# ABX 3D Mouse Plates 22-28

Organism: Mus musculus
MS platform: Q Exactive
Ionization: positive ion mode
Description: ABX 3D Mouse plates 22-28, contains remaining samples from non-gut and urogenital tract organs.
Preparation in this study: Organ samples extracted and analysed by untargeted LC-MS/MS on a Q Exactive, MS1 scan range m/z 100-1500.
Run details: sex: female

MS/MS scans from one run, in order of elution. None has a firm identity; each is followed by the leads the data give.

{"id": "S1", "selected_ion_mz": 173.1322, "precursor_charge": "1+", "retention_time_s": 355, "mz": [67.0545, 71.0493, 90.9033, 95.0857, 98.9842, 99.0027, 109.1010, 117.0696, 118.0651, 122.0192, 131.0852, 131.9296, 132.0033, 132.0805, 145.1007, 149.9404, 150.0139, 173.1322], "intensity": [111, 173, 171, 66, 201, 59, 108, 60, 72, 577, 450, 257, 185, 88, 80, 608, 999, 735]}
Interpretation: Mass differences fit C3H6 to 131.0852. Assigned ions: 145.1007 C11H13+, 131.0852 C10H11+, 117.0696 C9H9+, 109.1010 C8H13+, 95.0857 C7H11+, 67.0545 C5H7+. Tentative composition C13H17+. Some main peaks are unassigned, so the spectrum may be mixed.

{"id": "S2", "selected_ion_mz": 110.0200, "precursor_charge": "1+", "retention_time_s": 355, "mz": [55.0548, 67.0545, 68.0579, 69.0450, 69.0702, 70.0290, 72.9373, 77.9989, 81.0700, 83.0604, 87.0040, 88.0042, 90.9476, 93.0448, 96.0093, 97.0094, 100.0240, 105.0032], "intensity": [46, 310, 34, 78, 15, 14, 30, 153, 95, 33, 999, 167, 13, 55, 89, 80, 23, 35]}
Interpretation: Likely magnesium adduct ion: MgC2H4N3O+. A better scan would help confirm this.

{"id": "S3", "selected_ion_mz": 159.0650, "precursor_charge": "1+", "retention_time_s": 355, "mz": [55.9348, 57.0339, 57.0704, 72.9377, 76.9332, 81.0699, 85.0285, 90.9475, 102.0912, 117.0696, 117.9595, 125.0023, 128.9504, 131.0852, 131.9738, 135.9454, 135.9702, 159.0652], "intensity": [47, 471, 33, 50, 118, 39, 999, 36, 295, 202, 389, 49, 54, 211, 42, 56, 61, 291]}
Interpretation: Tentative composition C7H11O4+.
